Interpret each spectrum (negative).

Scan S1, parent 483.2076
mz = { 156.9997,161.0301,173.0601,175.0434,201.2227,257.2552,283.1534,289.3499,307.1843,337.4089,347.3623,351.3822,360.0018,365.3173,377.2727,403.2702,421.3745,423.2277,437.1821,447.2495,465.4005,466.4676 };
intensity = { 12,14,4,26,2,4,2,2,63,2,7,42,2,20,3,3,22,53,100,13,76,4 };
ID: Best ion formula, uncertain: C20H35O13-. A better scan would help confirm this. Much of the strong signal is not assigned to this ion. Retention 2142 s. Collision energy 35.

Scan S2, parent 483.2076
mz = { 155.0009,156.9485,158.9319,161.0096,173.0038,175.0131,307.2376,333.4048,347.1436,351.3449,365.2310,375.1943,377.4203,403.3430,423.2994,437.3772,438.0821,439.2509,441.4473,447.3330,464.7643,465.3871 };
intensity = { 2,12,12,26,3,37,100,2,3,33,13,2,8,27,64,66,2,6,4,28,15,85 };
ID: Best ion formula, uncertain: C20H35O13-. A better scan would help confirm this. Much of the strong signal is not assigned to this ion. Retention 2144 s. Collision energy 35.

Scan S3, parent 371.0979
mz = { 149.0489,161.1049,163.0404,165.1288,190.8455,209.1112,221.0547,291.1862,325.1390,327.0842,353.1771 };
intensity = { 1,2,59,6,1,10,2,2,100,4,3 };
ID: Best ion formula, uncertain: C16H19O10-. Another ion of the same compound would help confirm this. Much of the strong signal is not assigned to this ion. Retention 2147 s. Collision energy 35.

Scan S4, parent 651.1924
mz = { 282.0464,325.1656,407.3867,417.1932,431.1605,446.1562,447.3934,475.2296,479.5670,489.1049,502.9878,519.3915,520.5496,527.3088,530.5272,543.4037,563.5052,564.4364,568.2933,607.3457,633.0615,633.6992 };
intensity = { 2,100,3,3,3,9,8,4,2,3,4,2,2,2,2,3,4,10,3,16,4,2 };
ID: Best ion formula, uncertain: C30H35O16-. Retention 2148 s. Collision energy 35.
Assigned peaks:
- 325.1656 = C17H25O6-

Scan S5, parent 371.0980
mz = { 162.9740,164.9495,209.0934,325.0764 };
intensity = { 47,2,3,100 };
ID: Best ion formula, uncertain: C16H19O10-. Another ion of the same compound would help confirm this. Much of the strong signal is not assigned to this ion. Retention 2151 s. Collision energy 35.

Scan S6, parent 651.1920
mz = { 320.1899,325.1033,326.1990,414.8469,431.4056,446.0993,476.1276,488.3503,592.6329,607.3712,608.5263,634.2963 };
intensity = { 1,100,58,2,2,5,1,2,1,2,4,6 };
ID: Best ion formula, uncertain: C30H35O16-. Retention 2152 s. Collision energy 35.

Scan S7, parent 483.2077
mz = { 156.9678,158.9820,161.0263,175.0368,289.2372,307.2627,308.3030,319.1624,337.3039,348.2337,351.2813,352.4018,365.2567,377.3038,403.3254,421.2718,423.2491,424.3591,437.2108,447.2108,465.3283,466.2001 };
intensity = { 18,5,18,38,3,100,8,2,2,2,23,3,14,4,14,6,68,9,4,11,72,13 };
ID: Best ion formula, uncertain: C20H35O13-. A better scan would help confirm this. Much of the strong signal is not assigned to this ion. Retention 2152 s. Collision energy 35.

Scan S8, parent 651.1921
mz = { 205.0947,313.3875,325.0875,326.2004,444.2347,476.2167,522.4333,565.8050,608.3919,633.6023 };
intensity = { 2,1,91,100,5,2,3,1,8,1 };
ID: Best ion formula, uncertain: C30H35O16-. Much of the strong signal is not assigned to this ion. Retention 2152 s. Collision energy 35.

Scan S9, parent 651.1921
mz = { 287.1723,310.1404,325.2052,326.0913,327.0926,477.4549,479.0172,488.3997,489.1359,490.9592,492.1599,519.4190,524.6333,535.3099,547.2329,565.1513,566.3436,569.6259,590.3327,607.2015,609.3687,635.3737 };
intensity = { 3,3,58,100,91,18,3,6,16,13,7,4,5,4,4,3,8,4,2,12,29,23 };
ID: Best ion formula, uncertain: C30H35O16-. Much of the strong signal is not assigned to this ion. Retention 2153 s. Collision energy 35.

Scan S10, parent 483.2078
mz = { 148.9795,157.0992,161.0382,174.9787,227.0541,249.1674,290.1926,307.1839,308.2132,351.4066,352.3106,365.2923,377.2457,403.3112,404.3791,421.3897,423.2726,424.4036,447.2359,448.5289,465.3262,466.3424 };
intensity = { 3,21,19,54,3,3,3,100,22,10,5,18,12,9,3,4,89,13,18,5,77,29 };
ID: Best ion formula, uncertain: C20H35O13-. A better scan would help confirm this. Much of the strong signal is not assigned to this ion. Retention 2155 s. Collision energy 35.

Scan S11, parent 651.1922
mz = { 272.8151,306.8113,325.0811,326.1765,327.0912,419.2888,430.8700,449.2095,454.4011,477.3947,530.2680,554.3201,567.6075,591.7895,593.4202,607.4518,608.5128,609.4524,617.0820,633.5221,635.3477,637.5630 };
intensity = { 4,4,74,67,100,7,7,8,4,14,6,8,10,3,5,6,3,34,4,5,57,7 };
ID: Best ion formula, uncertain: C30H35O16-. Much of the strong signal is not assigned to this ion. Retention 2157 s. Collision energy 35.

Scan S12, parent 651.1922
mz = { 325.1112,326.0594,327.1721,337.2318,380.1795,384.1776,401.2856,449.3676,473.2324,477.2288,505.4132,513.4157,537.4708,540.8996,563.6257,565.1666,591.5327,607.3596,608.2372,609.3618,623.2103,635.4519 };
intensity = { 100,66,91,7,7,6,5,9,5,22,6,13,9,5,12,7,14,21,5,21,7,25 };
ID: Best ion formula, uncertain: C30H35O16-. Much of the strong signal is not assigned to this ion. Retention 2159 s. Collision energy 35.

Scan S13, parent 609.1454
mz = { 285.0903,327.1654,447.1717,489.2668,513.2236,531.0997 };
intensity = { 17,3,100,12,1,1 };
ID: Best ion formula, uncertain: C27H29O16-. A better scan would help confirm this. Much of the strong signal is not assigned to this ion. Retention 2165 s. Collision energy 35.

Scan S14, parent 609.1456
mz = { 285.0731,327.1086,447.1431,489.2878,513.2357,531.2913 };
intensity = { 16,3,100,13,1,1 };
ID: Best ion formula, uncertain: C27H29O16-. Retention 2167 s. Collision energy 35.
Candidates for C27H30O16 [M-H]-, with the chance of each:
- RUTIN, CC1OC(OCC2OC(Oc3c(-c4ccc(O)c(O)c4)oc4cc(O)cc(O)c4c3=O)C(O)C(O)C2O)C(O)C(O)C1O: 0.10
- not listed: 0.90

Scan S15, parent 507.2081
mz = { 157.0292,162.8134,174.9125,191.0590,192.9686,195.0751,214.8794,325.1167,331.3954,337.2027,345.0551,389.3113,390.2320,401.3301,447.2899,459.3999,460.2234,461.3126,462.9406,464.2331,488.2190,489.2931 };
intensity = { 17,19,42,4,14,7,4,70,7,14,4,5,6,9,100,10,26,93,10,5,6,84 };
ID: Best ion formula, uncertain: C22H35O13-. Much of the strong signal is not assigned to this ion. Retention 2168 s. Collision energy 35.

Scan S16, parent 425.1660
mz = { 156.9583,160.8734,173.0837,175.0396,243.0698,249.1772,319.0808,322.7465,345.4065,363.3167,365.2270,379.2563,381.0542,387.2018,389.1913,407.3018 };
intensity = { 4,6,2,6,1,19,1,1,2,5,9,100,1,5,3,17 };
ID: The ion is C17H29O12-. A better scan would help confirm this. Much of the strong signal is not assigned to this ion. Retention 2170 s. Collision energy 35.

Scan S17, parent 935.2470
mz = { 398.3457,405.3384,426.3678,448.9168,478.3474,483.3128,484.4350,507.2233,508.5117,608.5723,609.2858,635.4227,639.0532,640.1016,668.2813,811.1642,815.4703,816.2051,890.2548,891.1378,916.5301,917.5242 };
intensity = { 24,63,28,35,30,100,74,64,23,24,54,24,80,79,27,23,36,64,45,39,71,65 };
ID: Best ion formula, uncertain: C42H47O24-. A better scan would help confirm this. Retention 2171 s. Collision energy 35.

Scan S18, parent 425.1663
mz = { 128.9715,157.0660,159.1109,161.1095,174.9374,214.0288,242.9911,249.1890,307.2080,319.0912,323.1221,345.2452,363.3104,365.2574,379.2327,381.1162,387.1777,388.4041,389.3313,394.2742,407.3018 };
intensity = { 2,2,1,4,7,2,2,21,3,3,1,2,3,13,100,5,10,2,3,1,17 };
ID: The ion is C17H29O12-. A better scan would help confirm this. Much of the strong signal is not assigned to this ion. Retention 2172 s. Collision energy 35.

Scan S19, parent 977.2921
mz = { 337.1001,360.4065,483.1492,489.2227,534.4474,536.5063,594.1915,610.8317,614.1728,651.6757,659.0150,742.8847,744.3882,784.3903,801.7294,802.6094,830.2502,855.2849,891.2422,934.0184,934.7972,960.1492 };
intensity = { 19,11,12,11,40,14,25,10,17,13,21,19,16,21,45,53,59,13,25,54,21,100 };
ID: Best ion formula, uncertain: C45H53O24-. Much of the strong signal is not assigned to this ion. Retention 2174 s. Collision energy 35.

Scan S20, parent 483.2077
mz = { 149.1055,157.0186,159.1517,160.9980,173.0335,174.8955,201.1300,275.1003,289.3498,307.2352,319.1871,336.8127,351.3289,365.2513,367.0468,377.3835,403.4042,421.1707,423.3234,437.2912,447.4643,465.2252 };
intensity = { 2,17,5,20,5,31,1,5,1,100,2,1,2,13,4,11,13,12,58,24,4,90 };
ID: Best ion formula, uncertain: C20H35O13-. A better scan would help confirm this. Much of the strong signal is not assigned to this ion. Retention 2175 s. Collision energy 35.

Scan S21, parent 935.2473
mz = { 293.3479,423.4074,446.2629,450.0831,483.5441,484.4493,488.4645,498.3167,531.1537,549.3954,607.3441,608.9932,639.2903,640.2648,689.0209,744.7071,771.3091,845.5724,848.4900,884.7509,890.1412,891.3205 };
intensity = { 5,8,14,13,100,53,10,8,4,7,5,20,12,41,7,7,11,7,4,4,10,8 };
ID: Best ion formula, uncertain: C42H47O24-. A better scan would help confirm this. Much of the strong signal is not assigned to this ion. Retention 2176 s. Collision energy 35.

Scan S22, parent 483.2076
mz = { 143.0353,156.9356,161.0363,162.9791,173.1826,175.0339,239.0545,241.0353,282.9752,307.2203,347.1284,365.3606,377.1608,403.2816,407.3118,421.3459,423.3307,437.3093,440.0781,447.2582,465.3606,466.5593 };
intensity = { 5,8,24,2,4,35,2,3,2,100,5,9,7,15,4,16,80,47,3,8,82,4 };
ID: Best ion formula, uncertain: C20H35O13-. A better scan would help confirm this. Much of the strong signal is not assigned to this ion. Retention 2179 s. Collision energy 35.

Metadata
Listed for the study as a whole: Petroselinum crispum, blank sample
Acquired on: LTQ-FT (Thermo Fisher Scientific)
Sample: organism: Petroselinum crispum; treatment: cultivation shelf grown, 34S labeled; tissue: shoot
Title: LC-MS analysis of parsley
